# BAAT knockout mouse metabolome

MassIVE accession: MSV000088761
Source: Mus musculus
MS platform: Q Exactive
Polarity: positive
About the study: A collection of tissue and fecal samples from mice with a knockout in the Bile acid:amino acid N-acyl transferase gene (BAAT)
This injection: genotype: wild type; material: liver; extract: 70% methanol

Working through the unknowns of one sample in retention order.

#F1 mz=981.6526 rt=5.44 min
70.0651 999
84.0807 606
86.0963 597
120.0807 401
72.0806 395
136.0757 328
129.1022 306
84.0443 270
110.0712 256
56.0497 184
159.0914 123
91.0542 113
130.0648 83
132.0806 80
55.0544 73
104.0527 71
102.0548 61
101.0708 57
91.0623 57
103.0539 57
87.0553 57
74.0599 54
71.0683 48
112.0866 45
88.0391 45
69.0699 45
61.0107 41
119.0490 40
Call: Low-mass fragments fit 159.0914 C10H11N2+, 136.0757 C8H10NO+, 132.0806 C9H10N+, 130.0648 C9H8N+, 110.0712 C5H8N3+, 103.0539 C8H7+, 102.0548 C4H8NO2+, 101.0708 C4H9N2O+, 91.0542 C7H7+, 87.0553 C3H7N2O+, 86.0963 C5H12N+, 84.0807 C5H10N+, 84.0443 C4H6NO+, 74.0599 C3H8NO+, 72.0806 C4H10N+, 70.0651 C4H8N+, 56.0497 C3H6N+, 55.0544 C4H7+. Possible markers: 136.0757 (tyrosine immonium), 110.0712 (histidine immonium), 86.0963 (leucine or isoleucine immonium).

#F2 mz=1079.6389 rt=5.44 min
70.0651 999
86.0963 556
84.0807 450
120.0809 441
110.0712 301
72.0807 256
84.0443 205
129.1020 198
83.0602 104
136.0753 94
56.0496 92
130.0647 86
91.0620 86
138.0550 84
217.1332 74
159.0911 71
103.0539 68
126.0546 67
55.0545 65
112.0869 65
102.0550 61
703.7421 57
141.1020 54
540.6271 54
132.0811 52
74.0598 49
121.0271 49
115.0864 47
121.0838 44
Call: Low-mass fragments fit 159.0911 C10H11N2+, 141.1020 C7H13N2O+, 138.0550 C7H8NO2+, 136.0753 C8H10NO+, 132.0811 C9H10N+, 130.0647 C9H8N+, 126.0546 C6H8NO2+, 112.0869 C5H10N3+, 110.0712 C5H8N3+, 103.0539 C8H7+, 102.0550 C4H8NO2+, 86.0963 C5H12N+, 84.0807 C5H10N+, 84.0443 C4H6NO+, 83.0602 C4H7N2+, 72.0807 C4H10N+, 70.0651 C4H8N+, 56.0496 C3H6N+, 55.0545 C4H7+. Possible markers: 110.0712 (histidine immonium), 86.0963 (leucine or isoleucine immonium), 84.0807 (lysine or pipecolate immonium).

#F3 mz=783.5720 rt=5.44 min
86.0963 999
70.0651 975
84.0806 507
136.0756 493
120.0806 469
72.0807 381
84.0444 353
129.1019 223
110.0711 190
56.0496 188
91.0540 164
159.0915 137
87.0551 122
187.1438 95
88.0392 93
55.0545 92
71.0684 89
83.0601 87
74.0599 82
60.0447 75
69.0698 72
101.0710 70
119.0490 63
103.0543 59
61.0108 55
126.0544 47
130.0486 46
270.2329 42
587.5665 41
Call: Low-mass fragments fit 159.0915 C10H11N2+, 136.0756 C8H10NO+, 110.0711 C5H8N3+, 103.0543 C8H7+, 101.0710 C4H9N2O+, 91.0540 C7H7+, 88.0392 C3H6NO2+, 87.0551 C3H7N2O+, 86.0963 C5H12N+, 84.0806 C5H10N+, 84.0444 C4H6NO+, 83.0601 C4H7N2+, 74.0599 C3H8NO+, 72.0807 C4H10N+, 70.0651 C4H8N+, 69.0698 C5H9+, 60.0447 C2H6NO+, 56.0496 C3H6N+, 55.0545 C4H7+. Possible markers: 136.0756 (tyrosine immonium), 110.0711 (histidine immonium), 91.0540 (benzyl or tropylium).

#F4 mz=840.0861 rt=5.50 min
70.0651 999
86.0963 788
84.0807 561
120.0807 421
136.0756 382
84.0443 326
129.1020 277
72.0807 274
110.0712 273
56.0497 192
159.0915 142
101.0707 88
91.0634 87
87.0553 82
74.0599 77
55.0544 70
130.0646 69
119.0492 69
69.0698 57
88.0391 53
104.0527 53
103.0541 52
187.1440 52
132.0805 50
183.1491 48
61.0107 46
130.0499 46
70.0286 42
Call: Low-mass fragments fit 159.0915 C10H11N2+, 136.0756 C8H10NO+, 132.0805 C9H10N+, 130.0646 C9H8N+, 110.0712 C5H8N3+, 103.0541 C8H7+, 101.0707 C4H9N2O+, 88.0391 C3H6NO2+, 87.0553 C3H7N2O+, 86.0963 C5H12N+, 84.0807 C5H10N+, 84.0443 C4H6NO+, 74.0599 C3H8NO+, 72.0807 C4H10N+, 70.0651 C4H8N+, 69.0698 C5H9+, 56.0497 C3H6N+, 55.0544 C4H7+. Possible markers: 136.0756 (tyrosine immonium), 110.0712 (histidine immonium), 86.0963 (leucine or isoleucine immonium).

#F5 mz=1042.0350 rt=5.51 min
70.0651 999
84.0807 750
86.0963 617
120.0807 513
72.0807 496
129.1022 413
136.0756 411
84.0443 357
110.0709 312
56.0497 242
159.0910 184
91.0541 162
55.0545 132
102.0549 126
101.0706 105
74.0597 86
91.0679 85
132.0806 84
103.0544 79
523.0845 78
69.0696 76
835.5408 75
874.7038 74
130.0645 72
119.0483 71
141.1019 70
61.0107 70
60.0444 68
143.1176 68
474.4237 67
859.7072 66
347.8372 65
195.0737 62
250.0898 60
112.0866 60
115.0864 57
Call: Low-mass fragments fit 159.0910 C10H11N2+, 143.1176 C7H15N2O+, 141.1019 C7H13N2O+, 136.0756 C8H10NO+, 132.0806 C9H10N+, 130.0645 C9H8N+, 115.0864 C5H11N2O+, 112.0866 C5H10N3+, 110.0709 C5H8N3+, 103.0544 C8H7+, 102.0549 C4H8NO2+, 101.0706 C4H9N2O+, 91.0541 C7H7+, 86.0963 C5H12N+, 84.0807 C5H10N+, 84.0443 C4H6NO+, 74.0597 C3H8NO+, 72.0807 C4H10N+, 70.0651 C4H8N+, 69.0696 C5H9+, 60.0444 C2H6NO+, 56.0497 C3H6N+, 55.0545 C4H7+. Possible markers: 159.0910 (tryptophan immonium), 136.0756 (tyrosine immonium), 110.0709 (histidine immonium).

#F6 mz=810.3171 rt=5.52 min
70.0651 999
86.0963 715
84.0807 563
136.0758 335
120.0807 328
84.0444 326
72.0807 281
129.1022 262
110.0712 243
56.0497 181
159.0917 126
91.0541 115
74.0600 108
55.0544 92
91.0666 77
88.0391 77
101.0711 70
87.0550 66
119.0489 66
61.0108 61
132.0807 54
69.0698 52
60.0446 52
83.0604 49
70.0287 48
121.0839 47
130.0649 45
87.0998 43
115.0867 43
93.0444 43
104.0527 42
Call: Low-mass fragments fit 159.0917 C10H11N2+, 136.0758 C8H10NO+, 132.0807 C9H10N+, 110.0712 C5H8N3+, 101.0711 C4H9N2O+, 91.0541 C7H7+, 88.0391 C3H6NO2+, 87.0550 C3H7N2O+, 86.0963 C5H12N+, 84.0807 C5H10N+, 84.0444 C4H6NO+, 74.0600 C3H8NO+, 72.0807 C4H10N+, 70.0651 C4H8N+, 69.0698 C5H9+, 60.0446 C2H6NO+, 56.0497 C3H6N+, 55.0544 C4H7+. Possible markers: 136.0758 (tyrosine immonium), 110.0712 (histidine immonium), 86.0963 (leucine or isoleucine immonium).

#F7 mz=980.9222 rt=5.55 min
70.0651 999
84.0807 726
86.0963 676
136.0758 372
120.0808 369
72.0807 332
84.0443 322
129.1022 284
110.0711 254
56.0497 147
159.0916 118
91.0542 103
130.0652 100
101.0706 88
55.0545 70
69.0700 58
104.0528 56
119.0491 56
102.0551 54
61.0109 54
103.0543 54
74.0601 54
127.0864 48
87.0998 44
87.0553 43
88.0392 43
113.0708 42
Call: Low-mass fragments fit 159.0916 C10H11N2+, 136.0758 C8H10NO+, 130.0652 C9H8N+, 110.0711 C5H8N3+, 103.0543 C8H7+, 102.0551 C4H8NO2+, 101.0706 C4H9N2O+, 91.0542 C7H7+, 86.0963 C5H12N+, 84.0807 C5H10N+, 84.0443 C4H6NO+, 74.0601 C3H8NO+, 72.0807 C4H10N+, 70.0651 C4H8N+, 69.0700 C5H9+, 56.0497 C3H6N+, 55.0545 C4H7+. Possible markers: 136.0758 (tyrosine immonium), 110.0711 (histidine immonium), 86.0963 (leucine or isoleucine immonium).

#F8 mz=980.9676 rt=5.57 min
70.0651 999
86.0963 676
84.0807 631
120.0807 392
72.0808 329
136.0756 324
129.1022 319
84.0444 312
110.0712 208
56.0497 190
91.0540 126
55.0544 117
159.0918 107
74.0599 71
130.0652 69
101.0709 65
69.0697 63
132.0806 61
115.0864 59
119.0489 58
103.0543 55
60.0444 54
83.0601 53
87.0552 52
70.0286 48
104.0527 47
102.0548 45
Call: Low-mass fragments fit 159.0918 C10H11N2+, 136.0756 C8H10NO+, 132.0806 C9H10N+, 130.0652 C9H8N+, 115.0864 C5H11N2O+, 110.0712 C5H8N3+, 103.0543 C8H7+, 101.0709 C4H9N2O+, 91.0540 C7H7+, 87.0552 C3H7N2O+, 86.0963 C5H12N+, 84.0807 C5H10N+, 84.0444 C4H6NO+, 83.0601 C4H7N2+, 74.0599 C3H8NO+, 72.0808 C4H10N+, 70.0651 C4H8N+, 69.0697 C5H9+, 60.0444 C2H6NO+, 56.0497 C3H6N+, 55.0544 C4H7+. Possible markers: 136.0756 (tyrosine immonium), 110.0712 (histidine immonium), 86.0963 (leucine or isoleucine immonium).
